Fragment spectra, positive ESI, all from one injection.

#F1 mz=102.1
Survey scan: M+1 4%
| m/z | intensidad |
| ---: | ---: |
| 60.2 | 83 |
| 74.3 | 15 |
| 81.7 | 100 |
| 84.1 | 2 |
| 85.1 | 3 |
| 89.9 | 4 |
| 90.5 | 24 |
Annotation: Composition C5H12NO+; not identified further. This scan alone may not settle the call. tR 2542 s. CE 35.

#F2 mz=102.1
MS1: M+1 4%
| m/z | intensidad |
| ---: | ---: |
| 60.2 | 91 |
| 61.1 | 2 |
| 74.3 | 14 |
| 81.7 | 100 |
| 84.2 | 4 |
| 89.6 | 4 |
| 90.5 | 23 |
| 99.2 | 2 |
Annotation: Composition C5H12NO+; not identified further. This scan alone may not settle the call. tR 2545 s. CE 35.

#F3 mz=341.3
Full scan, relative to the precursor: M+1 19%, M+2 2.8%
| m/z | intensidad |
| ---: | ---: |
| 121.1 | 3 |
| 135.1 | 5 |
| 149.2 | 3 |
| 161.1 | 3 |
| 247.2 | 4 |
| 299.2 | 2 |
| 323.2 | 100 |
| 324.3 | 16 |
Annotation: Best ion formula, uncertain: C20H37O2S+. This scan alone may not settle the call. tR 2547 s. CE 35.
Possible structures for C20H36O2S [M+H]+ (probability): 2-[(9Z,12Z)-octadeca-9,12-dienyl]sulfanylacetic acid, CCCCCC=CCC=CCCCCCCCCSCC(=O)O, p=0.11; something else, p=0.89

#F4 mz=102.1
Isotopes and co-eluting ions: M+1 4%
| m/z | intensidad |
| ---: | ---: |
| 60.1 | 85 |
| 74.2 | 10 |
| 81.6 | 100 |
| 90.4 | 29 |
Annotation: Composition C5H12NO+; not identified further. This scan alone may not settle the call. tR 2548 s. CE 35.

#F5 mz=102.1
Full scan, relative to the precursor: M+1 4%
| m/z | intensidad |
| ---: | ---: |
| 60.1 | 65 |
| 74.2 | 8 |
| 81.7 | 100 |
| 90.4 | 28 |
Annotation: Composition C5H12NO+; not identified further. This scan alone may not settle the call. tR 2551 s. CE 35.

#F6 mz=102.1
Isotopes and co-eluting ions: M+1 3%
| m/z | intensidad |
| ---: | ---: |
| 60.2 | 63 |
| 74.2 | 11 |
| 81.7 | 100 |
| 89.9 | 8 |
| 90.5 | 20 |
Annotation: Composition C5H12NO+; not identified further. This scan alone may not settle the call. tR 2553 s. CE 35.

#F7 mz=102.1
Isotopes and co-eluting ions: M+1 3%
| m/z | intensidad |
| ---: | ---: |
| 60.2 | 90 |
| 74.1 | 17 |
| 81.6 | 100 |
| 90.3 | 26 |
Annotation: Composition C5H12NO+; not identified further. This scan alone may not settle the call. tR 2556 s. CE 35.

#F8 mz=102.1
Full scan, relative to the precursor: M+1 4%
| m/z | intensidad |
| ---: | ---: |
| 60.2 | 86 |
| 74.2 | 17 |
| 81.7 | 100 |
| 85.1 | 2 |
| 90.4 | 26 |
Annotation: Best ion formula, uncertain: C5H12NO+. This scan alone may not settle the call. tR 2572 s. CE 35.

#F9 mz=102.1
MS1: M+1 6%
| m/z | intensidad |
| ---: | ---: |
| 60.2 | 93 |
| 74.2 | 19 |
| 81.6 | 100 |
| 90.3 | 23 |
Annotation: Best ion formula, uncertain: C5H12NO+. This scan alone may not settle the call. tR 2579 s. CE 35.

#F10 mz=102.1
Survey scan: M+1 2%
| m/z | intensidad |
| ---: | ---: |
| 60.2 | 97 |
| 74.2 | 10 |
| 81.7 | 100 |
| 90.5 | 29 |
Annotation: Best ion formula, uncertain: C5H12NO+. This scan alone may not settle the call. tR 2581 s. CE 35.

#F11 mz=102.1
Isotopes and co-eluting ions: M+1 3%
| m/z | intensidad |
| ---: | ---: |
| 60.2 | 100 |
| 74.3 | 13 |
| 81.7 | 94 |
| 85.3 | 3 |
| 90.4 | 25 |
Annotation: Best ion formula, uncertain: C5H12NO+. This scan alone may not settle the call. tR 2584 s. CE 35.

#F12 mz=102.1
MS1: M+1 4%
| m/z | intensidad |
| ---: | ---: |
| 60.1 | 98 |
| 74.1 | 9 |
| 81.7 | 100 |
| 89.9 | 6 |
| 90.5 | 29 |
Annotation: Best ion formula, uncertain: C5H12NO+. This scan alone may not settle the call. tR 2587 s. CE 35.

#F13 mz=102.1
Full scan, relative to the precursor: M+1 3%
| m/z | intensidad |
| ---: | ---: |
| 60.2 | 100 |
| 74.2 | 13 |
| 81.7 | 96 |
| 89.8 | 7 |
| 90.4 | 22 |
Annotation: Best ion formula, uncertain: C5H12NO+. This scan alone may not settle the call. tR 2589 s. CE 35.

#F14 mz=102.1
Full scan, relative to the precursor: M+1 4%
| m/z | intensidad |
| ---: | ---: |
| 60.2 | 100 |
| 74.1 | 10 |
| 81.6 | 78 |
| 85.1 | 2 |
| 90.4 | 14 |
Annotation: Best ion formula, uncertain: C5H12NO+. This scan alone may not settle the call. tR 2639 s. CE 35.

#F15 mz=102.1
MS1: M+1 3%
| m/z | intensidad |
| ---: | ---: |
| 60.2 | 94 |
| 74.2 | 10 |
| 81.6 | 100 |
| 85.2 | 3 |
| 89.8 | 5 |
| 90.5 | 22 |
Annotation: Best ion formula, uncertain: C5H12NO+. This scan alone may not settle the call. tR 2644 s. CE 35.

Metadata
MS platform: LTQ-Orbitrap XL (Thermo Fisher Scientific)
This injection: a blank or control run
Project: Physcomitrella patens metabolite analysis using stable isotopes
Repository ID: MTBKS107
